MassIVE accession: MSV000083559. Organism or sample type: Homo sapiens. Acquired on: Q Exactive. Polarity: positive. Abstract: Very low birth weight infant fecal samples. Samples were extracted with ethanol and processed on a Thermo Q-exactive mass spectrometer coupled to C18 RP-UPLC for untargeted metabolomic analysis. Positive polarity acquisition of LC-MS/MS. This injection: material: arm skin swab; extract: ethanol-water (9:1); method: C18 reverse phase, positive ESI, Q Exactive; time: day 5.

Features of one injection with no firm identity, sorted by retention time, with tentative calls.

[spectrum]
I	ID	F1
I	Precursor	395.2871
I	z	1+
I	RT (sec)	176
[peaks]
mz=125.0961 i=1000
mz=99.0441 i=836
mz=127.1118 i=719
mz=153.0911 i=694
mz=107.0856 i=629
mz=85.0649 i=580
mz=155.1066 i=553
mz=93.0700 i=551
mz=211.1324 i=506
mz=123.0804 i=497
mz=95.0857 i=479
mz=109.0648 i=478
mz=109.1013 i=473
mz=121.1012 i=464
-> Small ions: 121.1012 C9H13+, 109.1013 C8H13+, 107.0856 C8H11+, 95.0857 C7H11+, 93.0700 C7H9+.

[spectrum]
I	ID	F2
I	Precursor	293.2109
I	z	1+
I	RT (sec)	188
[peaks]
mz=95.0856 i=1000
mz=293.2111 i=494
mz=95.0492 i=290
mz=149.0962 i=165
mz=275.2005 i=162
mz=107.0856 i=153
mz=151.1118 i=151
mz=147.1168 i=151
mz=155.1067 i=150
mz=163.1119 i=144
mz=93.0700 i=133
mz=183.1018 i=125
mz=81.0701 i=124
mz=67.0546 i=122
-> Precursor loses H2O to 275.2005. Ion formula C18H29O3+; adduct and structure open. This scan alone may not settle the call.

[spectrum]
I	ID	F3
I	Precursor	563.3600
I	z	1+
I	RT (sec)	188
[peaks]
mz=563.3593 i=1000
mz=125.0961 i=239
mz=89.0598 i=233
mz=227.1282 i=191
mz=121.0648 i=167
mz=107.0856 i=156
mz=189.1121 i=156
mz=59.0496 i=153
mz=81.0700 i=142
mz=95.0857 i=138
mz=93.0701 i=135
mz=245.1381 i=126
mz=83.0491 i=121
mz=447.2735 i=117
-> Small ions: 107.0856 C8H11+, 95.0857 C7H11+, 89.0598 C4H9O2+, 81.0700 C6H9+, 59.0496 C3H7O+. Often a marker: 89.0598 (polyethylene glycol unit); isomers are possible. Formula candidates: C32H51O8+ (100% of fragment height).
